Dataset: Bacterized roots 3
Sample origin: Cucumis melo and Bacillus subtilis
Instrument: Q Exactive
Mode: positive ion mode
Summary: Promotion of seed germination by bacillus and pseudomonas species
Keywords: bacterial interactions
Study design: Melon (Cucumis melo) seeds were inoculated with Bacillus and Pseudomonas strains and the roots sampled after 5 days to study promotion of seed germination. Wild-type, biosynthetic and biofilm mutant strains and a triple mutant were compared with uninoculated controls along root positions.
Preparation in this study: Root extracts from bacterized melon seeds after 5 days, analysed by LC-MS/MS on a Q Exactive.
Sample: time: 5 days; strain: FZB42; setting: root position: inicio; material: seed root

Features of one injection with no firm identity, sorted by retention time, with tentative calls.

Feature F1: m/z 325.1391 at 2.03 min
strong (>30%): 191.0815 [C10H11N2O2+] 307.1285 [C15H19N2O5+ (loss of H2O)]
medium (5-30%): 81.0338 [C5H5O+] 99.0441 [C5H7O2+] 107.0491 [C7H7O+] 175.0872 [C10H11N2O+] 187.0979 325.1386 [C15H21N2O6+ precursor]
weak (<5%): 173.0705 289.1181
ID: [M+H]+ of C15H20N2O6; best candidate, uncertain: Quinoxalinedione + 2Methyl +, Cc1cc2[nH]c(=O)c(=O)n(CC(O)C(O)C(O)CO)c2cc1C. This scan alone may not settle the call.
Chance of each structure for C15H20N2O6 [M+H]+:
Quinoxalinedione + 2Methyl +, Cc1cc2[nH]c(=O)c(=O)n(CC(O)C(O)C(O)CO)c2cc1C (0.52)
none of these (0.48)

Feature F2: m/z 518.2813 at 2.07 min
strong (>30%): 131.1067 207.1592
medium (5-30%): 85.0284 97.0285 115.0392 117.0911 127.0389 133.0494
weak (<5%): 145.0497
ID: Formula candidates: C21H44NO13+ 0.62. The first would be C21H40O13 as [M+NH4]+. Under C21H44NO13+: fragments: 207.1592 C10H23O4+, 145.0497 C6H9O4+, 133.0494 C5H9O4+, 131.1067 C7H15O2+, 127.0389 C6H7O3+, 117.0911 C6H13O2+, 115.0392 C5H7O3+, 97.0285 C5H5O2+, 85.0284 C4H5O2+. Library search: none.

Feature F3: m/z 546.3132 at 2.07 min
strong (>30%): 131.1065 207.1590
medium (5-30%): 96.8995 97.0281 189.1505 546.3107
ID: Formula candidates: C23H48NO13+ 0.39. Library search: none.

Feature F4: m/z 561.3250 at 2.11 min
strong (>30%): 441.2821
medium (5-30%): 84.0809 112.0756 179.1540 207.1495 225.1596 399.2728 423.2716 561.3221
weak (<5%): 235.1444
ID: By mass alone: 84.0809 C5H10N+. Formula: undetermined. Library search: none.

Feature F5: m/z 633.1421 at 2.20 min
strong (>30%): 633.1440 [C27H30NaO16+ precursor]
medium (5-30%): 453.0782 [C21H18NaO10+] 471.0876 513.0988 [C23H22NaO12+]
weak (<5%): 213.8745 222.1282 249.8896 311.7310 321.0365 [C16H10NaO6+] 515.5686
ID: Tentatively Lutonarin, O=c1cc(-c2ccc(O)c(O)c2)oc2cc(OC3OC(CO)C(O)C(O)C3O)c(C3OC(CO)C(O)C(O)C3O)c(O)c12 or a related isomer (C27H30O16, [M+Na]+). Likely class: Flavonoids.
Chance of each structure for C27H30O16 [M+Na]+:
Lutonarin, O=c1cc(-c2ccc(O)c(O)c2)oc2cc(OC3OC(CO)C(O)C(O)C3O)c(C3OC(CO)C(O)C(O)C3O)c(O)c12 (0.19)
Meloside L, O=c1cc(-c2ccc(O)c(O)c2)oc2cc(O)c(C3OC(CO)C(O)C(O)C3OC3OC(CO)C(O)C(O)C3O)c(O)c12 (0.06)
2''-O-Galactopyranosylorientin, O=c1cc(-c2ccc(O)c(O)c2)oc2c(C3OC(CO)C(O)C(O)C3OC3OC(CO)C(O)C(O)C3O)c(O)cc(O)c12 (0.04)
none of these (0.71)

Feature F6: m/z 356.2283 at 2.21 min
strong (>30%): 107.0703 [C4H11O3+] 163.1331 [C8H19O3+]
medium (5-30%): 89.0597 [C4H9O2+] 221.0982 222.1058 234.1058 356.2282 [C15H34NO8+ precursor]
weak (<5%): 79.9416 88.0216 255.2091
ID: Tentative composition C15H34NO8+. This scan alone may not settle the call.

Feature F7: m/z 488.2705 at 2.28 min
strong (>30%): 101.0961 [C6H13O+] 177.1485 [C9H21O3+]
medium (5-30%): 85.0285 [C4H5O2+] 97.0284 [C5H5O2+] 115.0389 [C5H7O3+] 127.0390 [C6H7O3+] 133.0495 [C5H9O4+] 145.0496 [C6H9O4+] 159.1381 [C9H19O2+]
weak (<5%): 117.0909 [C6H13O2+]
ID: Tentative composition C20H42NO12+.

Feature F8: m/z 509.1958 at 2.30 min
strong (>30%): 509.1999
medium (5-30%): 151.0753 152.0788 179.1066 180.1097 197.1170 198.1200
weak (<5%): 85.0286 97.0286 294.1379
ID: By mass alone: 97.0286 C5H5O2+, 85.0286 C4H5O2+. Formula: undetermined. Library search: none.
